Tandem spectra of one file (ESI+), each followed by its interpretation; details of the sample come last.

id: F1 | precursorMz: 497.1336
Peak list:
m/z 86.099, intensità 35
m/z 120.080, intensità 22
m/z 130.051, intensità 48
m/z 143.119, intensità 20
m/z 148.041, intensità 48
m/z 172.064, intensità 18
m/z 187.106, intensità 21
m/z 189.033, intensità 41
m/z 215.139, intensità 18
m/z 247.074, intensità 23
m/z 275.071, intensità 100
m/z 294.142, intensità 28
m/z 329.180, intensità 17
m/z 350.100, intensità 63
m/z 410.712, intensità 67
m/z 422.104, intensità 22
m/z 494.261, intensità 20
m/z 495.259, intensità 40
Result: Best ion formula, uncertain: C20H25N4O9S+. A better scan would help confirm this. Retention time: 2.7 min.

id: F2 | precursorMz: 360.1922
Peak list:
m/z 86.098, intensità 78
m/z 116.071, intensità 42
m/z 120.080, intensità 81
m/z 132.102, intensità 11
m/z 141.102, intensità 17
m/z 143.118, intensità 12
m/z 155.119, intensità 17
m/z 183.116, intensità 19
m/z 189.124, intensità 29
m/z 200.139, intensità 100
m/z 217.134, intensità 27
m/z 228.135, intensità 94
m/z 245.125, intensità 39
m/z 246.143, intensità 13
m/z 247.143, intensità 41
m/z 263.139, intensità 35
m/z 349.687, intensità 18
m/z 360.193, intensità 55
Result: Best ion formula, uncertain: C19H26N3O4+. Retention time: 2.7 min.

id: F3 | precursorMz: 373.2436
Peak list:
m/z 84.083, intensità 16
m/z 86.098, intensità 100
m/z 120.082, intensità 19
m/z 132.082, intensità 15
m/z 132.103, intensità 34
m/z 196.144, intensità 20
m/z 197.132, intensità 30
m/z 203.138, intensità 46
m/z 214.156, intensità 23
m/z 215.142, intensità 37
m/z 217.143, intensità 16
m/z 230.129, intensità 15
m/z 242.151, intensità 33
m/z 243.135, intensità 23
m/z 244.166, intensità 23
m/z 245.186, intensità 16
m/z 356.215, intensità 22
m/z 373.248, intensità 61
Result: Best ion formula, uncertain: C17H33N4O5+. A better scan would help confirm this. Retention time: 2.7 min.

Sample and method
Source: Mus musculus
Acquired on: maXis
Run details: time: 11 months; extract: ethanol-water (9:1); strain: C57Bl/6; genotype: Iga knockout; method: reverse phase C18, ESI positive, maXis Impact HD; treatment: high-fat diet; health: SI, NASH, obese, no IgA; material: feces; antibiotics: none
Title: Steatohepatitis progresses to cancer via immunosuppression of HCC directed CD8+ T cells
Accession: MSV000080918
